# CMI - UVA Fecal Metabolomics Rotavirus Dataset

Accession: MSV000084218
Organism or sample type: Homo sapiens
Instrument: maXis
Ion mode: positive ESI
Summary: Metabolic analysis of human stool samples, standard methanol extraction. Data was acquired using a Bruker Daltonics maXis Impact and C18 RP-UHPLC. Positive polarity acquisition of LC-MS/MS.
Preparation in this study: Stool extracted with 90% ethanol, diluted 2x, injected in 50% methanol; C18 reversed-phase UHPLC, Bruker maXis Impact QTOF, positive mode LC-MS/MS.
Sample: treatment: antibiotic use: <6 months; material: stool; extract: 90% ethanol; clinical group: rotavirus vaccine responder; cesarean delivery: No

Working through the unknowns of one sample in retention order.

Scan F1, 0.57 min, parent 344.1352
86.0968 20 C5H12N+
107.0494 8 C7H7O+
119.0490 8 C8H7O+
123.0449 25 C7H7O2+
132.1023 38 C6H14NO2+
136.0771 13
148.0759 22 C9H10NO+
165.0559 12
182.0808 14 C9H12NO3+
194.0825 9
280.1188 24 C14H18NO5+ loss of CH2O2 + H2O
308.1145 37 C15H18NO6+ loss of 2 H2O
326.1252 100 C15H20NO7+ loss of H2O
327.1281 20
Result: [M+H]+ of C15H21NO8; probably N-Fructosyl tyrosine, O=C(O)C(Cc1ccc(O)cc1)NCC1(O)OC(CO)C(O)C1O or a near isomer. Likely class: Carboxylic acids and derivatives.
Candidates for C15H21NO8 [M+H]+, with the chance of each: N-(1-deoxy-fructopyranos-1-yl)-tyrosine betaine, O=C(O)C(Cc1ccc(O)cc1)NCC1(O)OCC(O)C(O)C1O, p=0.18 | N-Fructosyl tyrosine, O=C(O)C(Cc1ccc(O)cc1)NCC1(O)OC(CO)C(O)C1O, p=0.17 | O=C(O)C(Cc1ccc(O)cc1)NCC(=O)C(O)C(O)C(O)CO, p=0.03 | none of these, p=0.62

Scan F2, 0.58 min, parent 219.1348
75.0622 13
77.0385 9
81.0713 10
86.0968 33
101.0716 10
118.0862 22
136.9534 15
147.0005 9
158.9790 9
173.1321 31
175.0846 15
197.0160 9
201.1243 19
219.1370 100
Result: Mass differences fit H2O to 201.1243. Small ions: 118.0862 C5H12NO2+, 101.0716 C4H9N2O+, 86.0968 C5H12N+. Commonly read as 86.0968 (leucine or isoleucine immonium), though other structures fit.

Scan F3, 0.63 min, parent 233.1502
84.9602 13
86.0962 100 C5H12N+
87.0993 4
120.0645 6
120.9794 5
131.9767 6
142.1207 6
143.9934 7
144.9566 7
162.9710 15
181.0404 5
188.1297 5
190.9652 9
233.1522 10 C10H21N2O4+ precursor
Result: Tentative composition C10H21N2O4+. Likely class: Carboxylic acids and derivatives.

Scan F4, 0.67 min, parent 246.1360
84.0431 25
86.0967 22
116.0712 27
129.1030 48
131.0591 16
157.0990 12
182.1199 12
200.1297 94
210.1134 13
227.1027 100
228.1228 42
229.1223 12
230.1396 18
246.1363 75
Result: Mass differences fit 2 H2O to 210.1134, CH2O2 to 200.1297, CH2O2 + H2O to 182.1199. Small ions: 129.1030 C6H13N2O+, 116.0712 C5H10NO2+, 86.0967 C5H12N+. Commonly read as 86.0967 (leucine or isoleucine immonium), though other structures fit.

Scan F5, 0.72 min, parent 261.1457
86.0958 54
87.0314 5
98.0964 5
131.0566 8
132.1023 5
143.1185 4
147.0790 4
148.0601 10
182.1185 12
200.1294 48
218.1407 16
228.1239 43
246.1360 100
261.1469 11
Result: Ion C11H21N2O5+, likely [M+H]+ of C11H20N2O5; structure open.

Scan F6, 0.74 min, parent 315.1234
84.0815 7
86.0957 10
105.0326 20
121.0655 7 C8H9O+
123.0463 7
136.0779 8
149.0599 100 C9H9O2+
150.0661 9
202.0685 8
204.1013 7
242.1476 8
250.1042 7
278.1058 15
296.1146 29
Result: Ion C18H19O5+, likely [M+H]+ of C18H18O5; structure open.
Candidates for C18H18O5 [M+H]+, with the chance of each: Diethylene glycol dibenzoate, O=C(OCCOCCOC(=O)c1ccccc1)c1ccccc1, p=0.22 | none of these, p=0.78

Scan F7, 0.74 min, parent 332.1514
105.0335 12 C7H5O+
149.0607 100 C9H9O2+
150.0625 13
Result: Ion formula C18H22NO5+; adduct and structure open. A better scan would help confirm this.

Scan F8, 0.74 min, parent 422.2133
126.0561 50 C6H8NO2+
138.0593 28
144.0657 53 C6H10NO3+
164.1082 27 C10H14NO+
186.0780 37 C11H10N2O+•
194.1137 22 C6H16N3O4+
204.0880 29
219.1331 100
230.1400 28 C11H20NO4+
338.1720 83 C16H24N3O5+ loss of CH8O4
368.1823 77 C17H26N3O6+ loss of 3 H2O
386.1913 36 C17H28N3O7+ loss of 2 H2O
387.1753 30 C17H27N2O8+ loss of H2O + NH3
422.2169 19 C17H32N3O9+ precursor
Result: Tentative composition C17H32N3O9+. A better scan would help confirm this.
Candidates for C17H31N3O9 [M+H]+, with the chance of each: CC(=O)NC1C(OC(C)C(N)C(=O)NC(C(=O)O)C(C)C)OC(CO)C(O)C1O (in silico), p=0.11 | none of these, p=0.89

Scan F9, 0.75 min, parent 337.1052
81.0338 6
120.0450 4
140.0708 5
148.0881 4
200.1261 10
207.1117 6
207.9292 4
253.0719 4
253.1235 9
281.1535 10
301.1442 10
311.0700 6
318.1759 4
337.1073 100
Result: Small ions: 140.0708 C7H10NO2+, 81.0338 C5H5O+.

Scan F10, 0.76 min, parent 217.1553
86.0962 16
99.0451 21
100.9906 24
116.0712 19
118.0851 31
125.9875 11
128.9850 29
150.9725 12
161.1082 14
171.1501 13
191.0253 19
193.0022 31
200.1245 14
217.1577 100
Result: Mass differences fit CH2O2 to 171.1501. Small ions: 171.1501 C9H19N2O+, 116.0712 C5H10NO2+, 86.0962 C5H12N+. Commonly read as 86.0962 (leucine or isoleucine immonium), though other structures fit.

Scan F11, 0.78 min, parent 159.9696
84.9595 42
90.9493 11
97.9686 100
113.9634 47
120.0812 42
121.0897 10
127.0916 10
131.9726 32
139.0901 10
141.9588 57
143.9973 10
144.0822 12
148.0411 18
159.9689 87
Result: Reads as inorganic or metal-containing ion.

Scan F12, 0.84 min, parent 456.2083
85.0294 14 C4H5O2+
140.0694 6
140.1062 7
161.0671 8
164.1057 11
212.1250 9
230.1407 19
248.1511 12
258.1348 41 C12H20NO5+
260.1367 7
276.1439 100 C12H22NO6+
277.1497 11
420.1861 12 C18H30NO10+ loss of 2 H2O
438.1993 12 C18H32NO11+ loss of H2O
Result: Ion C18H34NO12+, likely [M+H]+ of C18H33NO12; structure open.
Candidates for C18H33NO12 [M+H]+, with the chance of each: CC(C)CC(NCC1(O)OCC(O)C(OC2OC(CO)C(O)C(O)C2O)C1O)C(=O)O, p=0.15 | CC(C)CC(NCC1(O)OC(CO)C(OC2OC(CO)C(O)C(O)C2O)C1O)C(=O)O, p=0.06 | none of these, p=0.79

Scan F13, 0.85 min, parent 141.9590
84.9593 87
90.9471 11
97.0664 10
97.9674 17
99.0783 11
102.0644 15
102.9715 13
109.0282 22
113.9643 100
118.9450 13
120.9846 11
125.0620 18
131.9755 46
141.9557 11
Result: Reads as inorganic or metal-containing ion.

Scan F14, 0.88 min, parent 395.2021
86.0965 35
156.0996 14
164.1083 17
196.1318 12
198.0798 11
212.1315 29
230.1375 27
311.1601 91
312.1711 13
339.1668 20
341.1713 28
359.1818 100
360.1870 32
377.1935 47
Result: Small ions: 86.0965 C5H12N+. Commonly read as 86.0965 (leucine or isoleucine immonium), though other structures fit.

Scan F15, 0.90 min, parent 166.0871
84.9599 16
103.0564 6
120.0548 5
120.0811 100 C8H10N+ phenylalanine immonium
121.0836 5
166.0872 19 C9H12NO2+ precursor
Result: [M+H]+ of C9H11NO2, probably Phenylalanine, NC(Cc1ccccc1)C(=O)O. Likely class: Carboxylic acids and derivatives. A better scan would help confirm this.
Candidates for C9H11NO2 [M+H]+, with the chance of each: Phenylalanine, NC(Cc1ccccc1)C(=O)O, p=0.84 | none of these, p=0.16

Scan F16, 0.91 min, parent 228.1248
84.9577 14
86.0592 8
95.0497 13 C6H7O+
97.9675 9
105.0343 55 C7H5O+
106.0348 15
109.1036 17
120.0778 8
127.0778 8
149.0171 11
149.0590 100 C9H9O2+ loss of C2H9NO2
167.0763 8
177.0526 19
195.1091 8
Result: Ion formula C11H18NO4+; adduct and structure open. A better scan would help confirm this.
Candidates for C11H14O4 [M+NH4]+, with the chance of each: 2-(2-Hydroxyethoxy)ethyl benzoate, O=C(OCCOCCO)c1ccccc1, p=0.34 | 2-(methoxymethoxy)ethyl benzoate, COCOCCOC(=O)c1ccccc1, p=0.06 | 2-(1-hydroxyethoxy)ethyl benzoate, CC(O)OCCOC(=O)c1ccccc1, p=0.04 | none of these, p=0.56

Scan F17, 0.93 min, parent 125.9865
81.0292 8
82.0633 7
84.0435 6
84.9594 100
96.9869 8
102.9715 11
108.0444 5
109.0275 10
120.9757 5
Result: Reads as calcium adduct ion (CaC3H4NO2+).

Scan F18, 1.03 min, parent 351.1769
86.0967 46 C5H12N+
108.0413 14
120.0810 58 C8H10N+
128.1079 18 C7H14NO+
166.0872 32 C9H12NO2+
188.0682 57
189.1209 17
220.0762 23
230.1382 15 C11H20NO4+
267.1364 100
297.1483 20
315.1562 63 C14H23N2O6+ loss of 2 H2O
316.1584 31
333.1625 53
Result: Tentative composition C14H27N2O8+. A better scan would help confirm this.

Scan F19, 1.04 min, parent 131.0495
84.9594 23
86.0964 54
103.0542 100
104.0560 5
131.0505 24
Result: Mass differences fit CO to 103.0542. Small ions: 103.0542 C8H7+.

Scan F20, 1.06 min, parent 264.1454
86.0957 11 C5H12N+
87.0301 17
97.0298 9
120.0822 54
128.1057 9
144.0713 13
147.0008 9
166.0863 17 C9H12NO2+ loss of C2H10O4
182.1174 11 C10H16NO2+ loss of CH6O4
200.1294 46 C10H18NO3+ loss of CH2O2 + H2O
218.1420 11
219.1402 11
228.1263 11
246.1350 100 C11H20NO5+ loss of H2O
Result: Tentative composition C11H22NO6+.

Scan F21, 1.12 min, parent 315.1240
86.0947 5
105.0326 24
149.0373 5
149.0600 100 C9H9O2+
150.0667 11
155.0811 4
166.0876 10
197.1274 4
262.0327 4
Result: Tentatively Diethylene glycol dibenzoate, O=C(OCCOCCOC(=O)c1ccccc1)c1ccccc1 or a related isomer (C18H18O5, [M+H]+).
Candidates for C18H18O5 [M+H]+, with the chance of each: Diethylene glycol dibenzoate, O=C(OCCOCCOC(=O)c1ccccc1)c1ccccc1, p=0.43 | none of these, p=0.57

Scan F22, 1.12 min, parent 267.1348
93.0735 5
103.0540 5 C8H7+
116.0836 5
120.0814 100 C8H10N+
121.0834 9
149.0643 5
152.0551 34
155.0457 14 C6H7N2O3+
166.0867 9 C9H12NO2+
176.0185 6
185.0427 6
197.0097 6
203.1101 5
239.2053 5
Result: Tentative composition C13H19N2O4+. Likely class: Carboxylic acids and derivatives.

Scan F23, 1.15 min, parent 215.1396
84.9589 5
97.0653 5 C6H9O+
100.0676 6
109.0764 5 C6H9N2+
116.0709 100 C5H10NO2+ loss of C5H9NO
117.0766 6
128.9858 11
130.0708 5
166.9592 5
167.0950 6
179.1064 6
196.9904 6
201.1265 5
215.1436 41
Result: Ion C10H19N2O3+, likely [M+H]+ of C10H18N2O3; structure open. Likely class: Carboxylic acids and derivatives.

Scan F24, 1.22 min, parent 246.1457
85.0389 14 C3H5N2O+
86.0960 30 C5H12N+
87.0551 40 C3H7N2O+
110.0234 19 C5H4NO2+
113.1069 26 C6H13N2+
132.1019 30 C6H14NO2+
141.1036 52
166.0871 43 C9H12NO2+ loss of CH8N2O2
183.1110 14
187.1077 55 C8H15N2O3+ loss of C2H5NO
200.1400 32 C9H18N3O2+ loss of CH2O2
211.1099 12
212.0933 100
229.1201 71
Result: Ion C10H20N3O4+, likely [M+H]+ of C10H19N3O4; structure open. Likely class: Carboxylic acids and derivatives. A better scan would help confirm this.
Candidates for C10H19N3O4 [M+H]+, with the chance of each: Asparaginyl-Isoleucine, CCC(C)C(NC(=O)C(N)CC(N)=O)C(=O)O, p=0.19 | Asn-Leu, CC(C)CC(NC(=O)C(N)CC(N)=O)C(=O)O, p=0.06 | none of these, p=0.75

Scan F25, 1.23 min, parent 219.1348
86.0963 23 C5H12N+
132.1028 100 C6H14NO2+ loss of C3H5NO2
133.1055 6
173.1296 44 C8H17N2O2+ loss of CH2O2
201.1269 14
219.1346 64 C9H19N2O4+ precursor
Result: Tentatively Serylleucine, CC(C)CC(NC(=O)C(N)CO)C(=O)O or a related isomer (C9H18N2O4, [M+H]+). Likely class: Carboxylic acids and derivatives. A better scan would help confirm this.
Candidates for C9H18N2O4 [M+H]+, with the chance of each: Serylleucine, CC(C)CC(NC(=O)C(N)CO)C(=O)O, p=0.38 | CC(C)CC(NC(=O)C(O)CN)C(=O)O, p=0.04 | none of these, p=0.58

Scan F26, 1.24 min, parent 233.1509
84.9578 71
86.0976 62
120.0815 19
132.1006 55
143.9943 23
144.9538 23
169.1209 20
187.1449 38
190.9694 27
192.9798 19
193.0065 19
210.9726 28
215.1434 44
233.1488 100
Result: Ion formula C10H21N2O4+; adduct and structure open. A better scan would help confirm this.

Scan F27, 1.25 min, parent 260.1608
83.0591 43
84.0443 73 C4H6NO+
86.0964 45 C5H12N+
101.0703 23 C4H9N2O+
132.1023 51 C6H14NO2+
144.0660 9 C6H10NO3+
157.1349 26
175.0109 7
197.1292 76 C10H17N2O2+ loss of CH5NO2
198.1358 17
219.7587 8
242.1526 100
243.1368 83
244.1419 9
Result: Ion formula C11H22N3O4+; adduct and structure open. A better scan would help confirm this.

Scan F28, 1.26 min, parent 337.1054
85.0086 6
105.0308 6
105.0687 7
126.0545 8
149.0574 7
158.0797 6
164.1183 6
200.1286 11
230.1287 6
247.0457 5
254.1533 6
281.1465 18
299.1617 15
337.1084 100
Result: Small ions: 164.1183 C9H14N3+.

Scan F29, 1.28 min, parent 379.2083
150.0904 11
182.1184 12 C10H16NO2+
198.1122 18 C10H16NO3+
216.1226 39 C10H18NO4+
217.1278 18
217.1569 36
295.1670 85 C15H23N2O4+ loss of CH8O4
296.1675 12
297.1526 11
325.1789 27
343.1871 100 C16H27N2O6+ loss of 2 H2O
344.1892 29
345.1671 14 C15H25N2O7+ loss of CH6O
361.1970 40 C16H29N2O7+ loss of H2O
Result: Tentative composition C16H31N2O8+.
